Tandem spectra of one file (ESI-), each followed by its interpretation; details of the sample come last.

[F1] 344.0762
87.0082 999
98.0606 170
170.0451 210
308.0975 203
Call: Likely Aceneuramic acid, CC(=O)NC(C(O)CC(=O)C(=O)O)C(O)C(O)C(O)CO or a close isomer (C11H19NO9, [M+Cl]-). It comes off at 1.0 min. Collision energy 35.
Candidates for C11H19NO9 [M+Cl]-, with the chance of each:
N-acetylneuraminate, CC(=O)NC1C(O)CC(O)(C(=O)O)OC1C(O)C(O)CO (0.30)
Aceneuramic acid, CC(=O)NC(C(O)CC(=O)C(=O)O)C(O)C(O)C(O)CO (0.28)
CC(=O)NC1C(O)CC(O)(C(=O)O)OC(C(O)CO)C1O (0.07)
CC(=O)NC(O)(CC(=O)C(=O)O)CC(O)C(O)C(O)CO (0.05)
O=CCNC(C(O)CC(=O)C(=O)O)C(O)C(O)C(O)CO (0.04)
not listed (0.26)
Peak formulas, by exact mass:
87.0082 C3H3O3-
98.0606 C5H8NO-
170.0451 C7H8NO4-
308.0975 C11H18NO9- loss of HCl

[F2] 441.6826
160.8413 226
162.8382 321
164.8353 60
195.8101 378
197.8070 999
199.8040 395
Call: Likely inorganic or metal-containing ion. It comes off at 1.8 min. Collision energy 35.

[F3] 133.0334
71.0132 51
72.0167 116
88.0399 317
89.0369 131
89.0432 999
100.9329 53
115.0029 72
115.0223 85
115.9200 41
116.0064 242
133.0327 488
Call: Best ion formula, uncertain: C5H9O2S-. It comes off at 0.8 min. Collision energy 35.
Peak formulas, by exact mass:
71.0132 C3H3O2- loss of C2H6S
89.0432 C4H9S- loss of CO2
115.0223 C5H7OS- loss of H2O
133.0327 precursor

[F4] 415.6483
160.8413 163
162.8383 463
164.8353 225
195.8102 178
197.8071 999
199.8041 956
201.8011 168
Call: Likely inorganic or metal-containing ion. It comes off at 1.7 min. Collision energy 35.

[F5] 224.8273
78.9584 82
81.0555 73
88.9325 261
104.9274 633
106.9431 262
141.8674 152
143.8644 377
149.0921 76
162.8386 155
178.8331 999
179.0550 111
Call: Likely inorganic or metal-containing ion. The spectrum may be mixed. It comes off at 2.0 min. Collision energy 35.

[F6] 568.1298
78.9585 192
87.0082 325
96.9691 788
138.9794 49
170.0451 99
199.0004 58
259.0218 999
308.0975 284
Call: Ranked ion formulas (unconfirmed): C17H31NO18P-, score 0.87. Top candidate: [M-H]- of C17H32NO18P. Assuming C17H31NO18P-: main product ions: 308.0975 C11H18NO9-, 259.0218 C6H12O9P-, 199.0004 C4H8O7P-, 170.0451 C7H8NO4-, 138.9794 C2H4O5P-, 96.9691 H2O4P-, 87.0082 C3H3O3-, 78.9585 O3P-. It comes off at 1.0 min. Collision energy 35.

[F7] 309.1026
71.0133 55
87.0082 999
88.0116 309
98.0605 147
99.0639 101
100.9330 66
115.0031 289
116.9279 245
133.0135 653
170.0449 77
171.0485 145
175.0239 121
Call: Likely N-acetylneuraminate, CC(=O)NC1C(O)CC(O)(C(=O)O)OC1C(O)C(O)CO (C11H19NO9, [M-H]-). The selected precursor is its M+1 isotope peak. It comes off at 1.0 min. Collision energy 35.

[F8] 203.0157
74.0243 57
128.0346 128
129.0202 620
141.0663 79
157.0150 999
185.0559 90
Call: Unknown. The spectrum may be mixed. It comes off at 0.8 min. Collision energy 35.

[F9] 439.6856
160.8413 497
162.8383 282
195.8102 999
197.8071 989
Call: Likely inorganic or metal-containing ion. It comes off at 1.8 min. Collision energy 35.

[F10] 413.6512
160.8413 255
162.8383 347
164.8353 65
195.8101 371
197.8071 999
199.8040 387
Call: Likely inorganic or metal-containing ion. It comes off at 1.7 min. Collision energy 35.

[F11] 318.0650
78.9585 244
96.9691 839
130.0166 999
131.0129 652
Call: Ranked ion formulas (unconfirmed): C15H13ClN3O3-, score 0.20. The spectrum may be mixed. It comes off at 0.8 min. Collision energy 35.

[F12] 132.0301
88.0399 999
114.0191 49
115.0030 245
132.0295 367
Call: Likely Aspartic acid, NC(CC(=O)O)C(=O)O (C4H7NO4, [M-H]-). Likely class: Carboxylic acids and derivatives. A better scan would help confirm this. It comes off at 0.8 min. Collision energy 35.
Candidates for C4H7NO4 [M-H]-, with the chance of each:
Aspartic acid, NC(CC(=O)O)C(=O)O (0.90)
not listed (0.10)
Peak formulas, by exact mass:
88.0399 C3H6NO2- loss of CO2
114.0191 C4H4NO3- loss of H2O
115.0030 C4H3O4- loss of NH3
132.0295 precursor

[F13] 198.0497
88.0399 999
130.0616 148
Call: C5H9N3NaO4-; most likely C4H9N3O2 as [M-H+HCOONa]-. No structure assigned. Another ion of the same compound would help confirm this. It comes off at 0.8 min. Collision energy 35.
Peak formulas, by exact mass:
88.0399 C3H6NO2-
130.0616 C4H8N3O2- loss of CHNaO2

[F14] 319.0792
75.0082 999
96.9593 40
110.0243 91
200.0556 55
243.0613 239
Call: Best ion formula, uncertain: C11H15N2O9-. It comes off at 2.1 min. Collision energy 35.
Peak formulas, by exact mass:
75.0082 C2H3O3-
110.0243 C5H4NO2-
200.0556 C8H10NO5-
243.0613 C9H11N2O6- loss of C2H4O3

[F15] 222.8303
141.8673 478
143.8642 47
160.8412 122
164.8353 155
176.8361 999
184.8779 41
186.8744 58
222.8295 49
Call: Likely inorganic or metal-containing ion. It comes off at 2.0 min. Collision energy 35.

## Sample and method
Organism or sample type: Homo sapiens
Instrument: Thermo Fusion Tribrid Orbitrap
Material: colon biopsy
Clinical group: ulcerative colitis
Treatment: after FMT-AID
Run details: chromatography: Reversed phase; ACQUITY UPLC CSH C18 (100 x 1 mm, 1.7 um); factor: Post-FMT; sample source: Biopsy
Project: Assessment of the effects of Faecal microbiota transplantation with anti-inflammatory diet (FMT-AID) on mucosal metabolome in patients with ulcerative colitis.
